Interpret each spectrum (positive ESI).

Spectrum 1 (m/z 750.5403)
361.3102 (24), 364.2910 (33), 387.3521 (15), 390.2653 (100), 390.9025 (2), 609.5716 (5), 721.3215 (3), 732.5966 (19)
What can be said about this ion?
Composition C43H77NO7P+; not identified further. Likely class: Glycerophospholipids. A better scan would help confirm this. Retention 1223 s.

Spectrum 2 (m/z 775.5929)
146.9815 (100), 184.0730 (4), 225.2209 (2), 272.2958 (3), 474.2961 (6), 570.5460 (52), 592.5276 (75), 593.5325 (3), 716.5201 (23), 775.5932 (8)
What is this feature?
Precursor loses C3H9N to 716.5201. Best ion formula, uncertain: C42H84N2O8P+. A better scan would help confirm this. Retention 1165 s.

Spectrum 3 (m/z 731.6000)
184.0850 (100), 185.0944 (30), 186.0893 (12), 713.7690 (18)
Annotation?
Composition C41H84N2O6P+; not identified further. Likely class: Sphingolipids. A better scan would help confirm this. Retention 1119 s.

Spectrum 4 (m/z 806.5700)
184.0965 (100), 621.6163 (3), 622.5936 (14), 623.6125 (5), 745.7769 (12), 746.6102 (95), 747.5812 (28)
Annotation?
Peaks explained: 623.6125 C44H79O+, 622.5936 C43H76NO+, 184.0965 C9H14NO3+. Best ion formula, uncertain: C46H81NO8P+. Retention 1055 s.

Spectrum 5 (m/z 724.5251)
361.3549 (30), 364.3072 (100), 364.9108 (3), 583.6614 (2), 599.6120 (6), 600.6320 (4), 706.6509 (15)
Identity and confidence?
Best ion formula, uncertain: C41H75NO7P+. A better scan would help confirm this. Retention 1221 s.

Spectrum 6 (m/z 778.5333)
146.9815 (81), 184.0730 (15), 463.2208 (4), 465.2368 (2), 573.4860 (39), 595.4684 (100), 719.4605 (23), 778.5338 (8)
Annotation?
Precursor loses C3H9N to 719.4605. Best ion formula, uncertain: C42H78NNaO8P+. Likely class: Glycerophospholipids. Retention 1072 s.

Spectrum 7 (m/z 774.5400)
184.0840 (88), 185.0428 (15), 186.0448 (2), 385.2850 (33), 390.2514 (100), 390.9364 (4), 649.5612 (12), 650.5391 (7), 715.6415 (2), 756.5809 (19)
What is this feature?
Best ion formula, uncertain: C45H77NO7P+. A better scan would help confirm this. Retention 1196 s.

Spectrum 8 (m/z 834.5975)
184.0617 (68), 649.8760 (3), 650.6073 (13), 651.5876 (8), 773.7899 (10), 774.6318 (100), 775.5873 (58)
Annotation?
Composition C48H85NO8P+; not identified further. A better scan would help confirm this. Retention 1204 s.

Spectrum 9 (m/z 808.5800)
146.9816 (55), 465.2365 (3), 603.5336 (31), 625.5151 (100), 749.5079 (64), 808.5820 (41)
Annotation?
Precursor loses C3H9N to 749.5079. Best ion formula, uncertain: C44H84NNaO8P+. Likely class: Glycerophospholipids. Retention 1253 s.

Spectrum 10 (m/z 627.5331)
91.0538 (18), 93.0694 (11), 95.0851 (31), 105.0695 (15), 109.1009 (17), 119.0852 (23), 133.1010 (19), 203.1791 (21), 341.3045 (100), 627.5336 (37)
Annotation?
Peaks explained: 341.3045 C21H41O3+, 95.0851 C7H11+. Best ion formula, uncertain: C41H71O4+. Retention 1033 s.

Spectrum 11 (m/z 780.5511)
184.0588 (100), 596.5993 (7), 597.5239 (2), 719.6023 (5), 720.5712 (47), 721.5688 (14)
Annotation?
Composition C44H79NO8P+; not identified further. A better scan would help confirm this. Retention 1036 s.

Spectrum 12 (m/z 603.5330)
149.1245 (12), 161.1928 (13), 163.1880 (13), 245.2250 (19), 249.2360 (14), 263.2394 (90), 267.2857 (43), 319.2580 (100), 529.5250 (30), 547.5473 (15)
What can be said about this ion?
Best ion formula, uncertain: C39H71O4+. Retention 1039 s.

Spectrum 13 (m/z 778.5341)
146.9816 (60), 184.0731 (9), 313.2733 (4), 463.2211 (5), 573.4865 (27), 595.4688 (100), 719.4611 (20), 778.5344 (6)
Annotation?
Precursor loses C3H9N to 719.4611. Best ion formula, uncertain: C42H78NNaO8P+. Likely class: Glycerophospholipids. Retention 1079 s.

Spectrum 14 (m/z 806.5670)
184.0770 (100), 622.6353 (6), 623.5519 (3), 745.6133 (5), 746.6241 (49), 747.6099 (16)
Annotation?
Best ion formula, uncertain: C46H81NO8P+. A better scan would help confirm this. Retention 1076 s.

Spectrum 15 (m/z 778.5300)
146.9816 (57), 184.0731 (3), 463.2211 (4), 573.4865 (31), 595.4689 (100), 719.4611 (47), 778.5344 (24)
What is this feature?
Best ion formula, uncertain: C42H78NNaO8P+. Likely class: Glycerophospholipids. Retention 1060 s.

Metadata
Mass spectrometer: LTQ Velos ETD
Study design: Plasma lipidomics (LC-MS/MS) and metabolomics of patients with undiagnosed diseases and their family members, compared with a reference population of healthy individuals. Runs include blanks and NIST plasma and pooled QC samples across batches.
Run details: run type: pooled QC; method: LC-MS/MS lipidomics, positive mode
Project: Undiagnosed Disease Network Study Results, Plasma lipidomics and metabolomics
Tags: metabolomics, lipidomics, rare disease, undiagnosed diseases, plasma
